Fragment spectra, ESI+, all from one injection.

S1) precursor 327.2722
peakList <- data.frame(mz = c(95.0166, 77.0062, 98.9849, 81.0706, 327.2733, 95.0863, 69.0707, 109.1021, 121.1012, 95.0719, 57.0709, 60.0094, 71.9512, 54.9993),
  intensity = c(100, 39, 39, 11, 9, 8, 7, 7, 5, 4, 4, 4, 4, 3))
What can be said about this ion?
Small ions: 109.1021 C8H13+, 95.0863 C7H11+, 81.0706 C6H9+, 69.0707 C5H9+. Observed at 1133 s.

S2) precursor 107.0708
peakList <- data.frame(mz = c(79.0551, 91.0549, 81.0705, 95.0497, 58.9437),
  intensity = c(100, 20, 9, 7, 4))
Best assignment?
Ion formula probably C4H11O3+. Much of the strong signal is not assigned to this ion. Observed at 1136 s.

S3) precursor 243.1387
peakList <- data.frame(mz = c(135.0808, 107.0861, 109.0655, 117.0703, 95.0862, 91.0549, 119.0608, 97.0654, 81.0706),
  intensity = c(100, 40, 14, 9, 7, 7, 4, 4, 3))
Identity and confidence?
C16H19O2+; most likely C16H18O2 as [M+H]+. No structure assigned. Observed at 1137 s.
Fragment ions: 91.0549 C7H7+ | 95.0862 C7H11+ | 107.0861 C8H11+ | 109.0655 C7H9O+ | 117.0703 C9H9+ | 135.0808 C9H11O+
Structure candidates for C16H18O2 [M+H]+, most likely first: 1-methyl-3-[2-(3-methylphenoxy)ethoxy]benzene, Cc1cccc(OCCOc2cccc(C)c2)c1, p=14% | not listed, p=86%

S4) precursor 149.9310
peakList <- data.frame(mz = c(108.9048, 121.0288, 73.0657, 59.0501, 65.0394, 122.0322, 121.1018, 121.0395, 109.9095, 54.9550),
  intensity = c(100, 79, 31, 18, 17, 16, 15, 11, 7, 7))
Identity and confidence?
Not annotated. Observed at 1137 s.

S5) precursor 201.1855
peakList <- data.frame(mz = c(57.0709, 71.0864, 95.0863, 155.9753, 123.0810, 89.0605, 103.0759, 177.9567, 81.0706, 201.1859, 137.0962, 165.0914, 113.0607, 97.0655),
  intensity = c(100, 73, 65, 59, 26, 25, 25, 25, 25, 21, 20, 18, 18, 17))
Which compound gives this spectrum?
C12H25O2+; most likely C12H24O2 as [M+H]+. No structure assigned. Class: Fatty Acyls. Observed at 1140 s.
Fragment ions: 57.0709 C4H9+ | 71.0864 C5H11+ | 81.0706 C6H9+ | 95.0863 C7H11+ | 97.0655 C6H9O+ | 103.0759 C5H11O2+ loss of C7H14 | 201.1859 C12H25O2+ precursor
Structure candidates for C12H24O2 [M+H]+, most likely first: Dodecanoic acid, CCCCCCCCCCCC(=O)O, p=30% | Methyl undecanoate, CCCCCCCCCCC(=O)OC, p=13% | not listed, p=57%

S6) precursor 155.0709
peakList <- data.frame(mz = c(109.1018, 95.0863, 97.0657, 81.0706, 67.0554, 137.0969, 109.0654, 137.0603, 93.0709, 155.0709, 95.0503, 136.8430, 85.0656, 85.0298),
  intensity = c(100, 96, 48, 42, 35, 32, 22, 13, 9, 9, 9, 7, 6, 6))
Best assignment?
C8H11O3+; most likely C8H10O3 as [M+H]+. No structure assigned. Observed at 1144 s.
Fragment ions: 67.0554 C5H7+ loss of C3H4O3 | 81.0706 C6H9+ loss of C2H2O3 | 85.0298 C4H5O2+ loss of C4H6O | 85.0656 C5H9O+ loss of C3H2O2 | 93.0709 C7H9+ loss of CH2O3 | 95.0503 C6H7O+ loss of C2H4O2 | 97.0657 C6H9O+ loss of C2H2O2 | 109.0654 C7H9O+ loss of CH2O2 | 137.0603 C8H9O2+ loss of H2O | 155.0709 C8H11O3+ precursor

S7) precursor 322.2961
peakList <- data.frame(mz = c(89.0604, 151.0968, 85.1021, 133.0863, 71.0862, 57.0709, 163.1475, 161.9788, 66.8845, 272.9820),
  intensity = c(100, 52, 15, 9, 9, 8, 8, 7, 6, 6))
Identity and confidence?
[M+NH4]+ of C17H36O4; probably 2-[2-(2-undecoxyethoxy)ethoxy]ethanol, CCCCCCCCCCCOCCOCCOCCO or a near isomer. Class: Organooxygen compounds. Observed at 1148 s.
Fragment ions: 57.0709 C4H9+ | 71.0862 C5H11+ | 85.1021 C6H13+ | 151.0968 C6H15O4+
Structure candidates for C17H36O4 [M+NH4]+, most likely first: 2-[2-(2-undecoxyethoxy)ethoxy]ethanol, CCCCCCCCCCCOCCOCCOCCO, p=71% | not listed, p=29%

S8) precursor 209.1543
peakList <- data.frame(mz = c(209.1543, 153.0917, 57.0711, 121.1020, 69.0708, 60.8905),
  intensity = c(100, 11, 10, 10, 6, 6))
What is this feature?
C13H21O2+; most likely C13H20O2 as [M+H]+. No structure assigned. Observed at 1148 s.
Fragment ions: 57.0711 C4H9+ | 69.0708 C5H9+ | 121.1020 C9H13+ loss of C4H8O2 | 153.0917 C9H13O2+ loss of C4H8 | 209.1543 C13H21O2+ precursor

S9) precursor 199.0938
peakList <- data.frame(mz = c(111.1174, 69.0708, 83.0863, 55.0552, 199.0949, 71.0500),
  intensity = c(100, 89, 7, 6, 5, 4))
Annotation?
Ion formula probably C8H16NaO4+. Observed at 1169 s.
Fragment ions: 55.0552 C4H7+ | 69.0708 C5H9+ | 83.0863 C6H11+ | 199.0949 C8H16NaO4+ precursor

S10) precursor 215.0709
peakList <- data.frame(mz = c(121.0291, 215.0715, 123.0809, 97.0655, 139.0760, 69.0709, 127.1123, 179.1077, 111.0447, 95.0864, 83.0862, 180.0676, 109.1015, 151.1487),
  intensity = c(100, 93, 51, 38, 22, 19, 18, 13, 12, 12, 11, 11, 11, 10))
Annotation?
C13H11O3+; most likely C13H10O3 as [M+H]+. No structure assigned. Observed at 1174 s.

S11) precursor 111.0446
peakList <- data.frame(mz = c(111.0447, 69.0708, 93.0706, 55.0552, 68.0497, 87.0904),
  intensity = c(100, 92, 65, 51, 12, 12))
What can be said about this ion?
Ion formula probably C6H7O2+. Observed at 1176 s.

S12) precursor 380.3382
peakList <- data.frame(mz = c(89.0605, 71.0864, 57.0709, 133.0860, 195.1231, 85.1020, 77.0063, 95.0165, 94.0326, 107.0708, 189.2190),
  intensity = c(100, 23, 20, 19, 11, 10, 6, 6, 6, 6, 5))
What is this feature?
[M+NH4]+ of C20H42O5; probably 3,6,9,12-Tetraoxatetracosan-1-ol, CCCCCCCCCCCCOCCOCCOCCOCCO or a near isomer. Class: Organooxygen compounds. Observed at 1177 s.
Fragment ions: 57.0709 C4H9+ | 71.0864 C5H11+ | 85.1020 C6H13+ | 107.0708 C4H11O3+ | 195.1231 C8H19O5+
Structure candidates for C20H42O5 [M+NH4]+, most likely first: 3,6,9,12-Tetraoxatetracosan-1-ol, CCCCCCCCCCCCOCCOCCOCCOCCO, p=80% | 2-[2-[2-[2-(5-methylundecoxy)ethoxy]ethoxy]ethoxy]ethanol, CCCCCCC(C)CCCCOCCOCCOCCOCCO, p=5% | not listed, p=15%

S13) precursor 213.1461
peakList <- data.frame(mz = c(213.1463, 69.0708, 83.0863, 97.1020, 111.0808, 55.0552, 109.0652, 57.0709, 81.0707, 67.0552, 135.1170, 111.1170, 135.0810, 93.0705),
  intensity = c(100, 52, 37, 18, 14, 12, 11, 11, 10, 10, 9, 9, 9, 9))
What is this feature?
Small ions: 57.0709 C4H9+. Observed at 1177 s.

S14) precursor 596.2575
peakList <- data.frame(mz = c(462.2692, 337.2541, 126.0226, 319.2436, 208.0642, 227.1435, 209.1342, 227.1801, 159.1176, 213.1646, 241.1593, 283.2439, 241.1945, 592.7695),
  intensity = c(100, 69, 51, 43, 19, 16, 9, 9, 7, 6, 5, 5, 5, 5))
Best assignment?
Tentatively 3-Sulfocholyltaurine, CC(CCC(=O)NCCS(=O)(=O)O)C1CCC2C3C(O)CC4CC(OS(=O)(=O)O)CCC4(C)C3CC(O)C12C or a related isomer (C26H45NO10S2, [M+H]+). Class: Steroids and steroid derivatives. Observed at 1182 s.
Fragment ions: 126.0226 C2H8NO3S+ | 159.1176 C12H15+ | 208.0642 C7H14NO4S+ | 209.1342 C16H17+ | 213.1646 C16H21+ | 227.1435 C16H19O+ | 227.1801 C17H23+ | 241.1593 C17H21O+ | 283.2439 C21H31+ | 319.2436 C24H31+ | 337.2541 C24H33O+
Structure candidates for C26H45NO10S2 [M+H]+, most likely first: 3-Sulfocholyltaurine, CC(CCC(=O)NCCS(=O)(=O)O)C1CCC2C3C(O)CC4CC(OS(=O)(=O)O)CCC4(C)C3CC(O)C12C, p=26% | CC(CCC(=O)NCCS(=O)(=O)O)C1CCC2C3C(OS(=O)(=O)O)CC4CC(O)CCC4(C)C3CC(O)C12C, p=5% | CC(CCC(=O)NCCS(=O)(=O)O)C1CCC2C3C(O)CC4CC(O)CCC4(C)C3CC(OS(=O)(=O)O)C12C (in silico), p=4% | CC(CCC(=O)NCCS(=O)(=O)O)C1CCC2C3C(OS(=O)(=O)O)C(O)C4CC(O)CCC4(C)C3CCC12C, p=3% | not listed, p=62%

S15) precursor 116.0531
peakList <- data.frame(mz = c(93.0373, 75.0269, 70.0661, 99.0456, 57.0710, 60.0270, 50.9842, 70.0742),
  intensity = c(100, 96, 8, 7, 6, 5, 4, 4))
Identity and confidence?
Reads as aluminium adduct ion (AlC3H9N2O+). Observed at 1185 s.

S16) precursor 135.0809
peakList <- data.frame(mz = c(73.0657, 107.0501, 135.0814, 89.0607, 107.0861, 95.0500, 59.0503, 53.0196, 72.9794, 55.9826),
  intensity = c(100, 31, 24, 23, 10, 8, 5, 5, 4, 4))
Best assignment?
The ion is C9H11O+. Observed at 1191 s.

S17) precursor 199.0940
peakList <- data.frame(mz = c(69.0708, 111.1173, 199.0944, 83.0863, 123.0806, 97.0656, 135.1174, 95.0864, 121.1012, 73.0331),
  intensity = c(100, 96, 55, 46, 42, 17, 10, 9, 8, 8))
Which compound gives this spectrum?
Ion formula probably C8H16NaO4+. Observed at 1193 s.
Fragment ions: 69.0708 C5H9+ | 83.0863 C6H11+ | 95.0864 C7H11+ | 97.0656 C6H9O+ | 123.0806 C8H11O+ loss of H5NaO3 | 199.0944 C8H16NaO4+ precursor

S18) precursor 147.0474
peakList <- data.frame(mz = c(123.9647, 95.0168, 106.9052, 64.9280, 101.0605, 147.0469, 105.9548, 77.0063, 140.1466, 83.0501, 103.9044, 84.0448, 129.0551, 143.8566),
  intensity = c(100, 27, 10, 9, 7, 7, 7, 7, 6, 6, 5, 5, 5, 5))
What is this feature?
Small ions: 101.0605 C5H9O2+, 83.0501 C5H7O+. Observed at 1196 s.

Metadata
Source given for the study: C57BL/6
Acquired on: Q-Exactive
Study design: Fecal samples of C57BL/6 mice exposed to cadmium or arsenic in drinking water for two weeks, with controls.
Method: nanoLC Q-Exactive positive DDA
Data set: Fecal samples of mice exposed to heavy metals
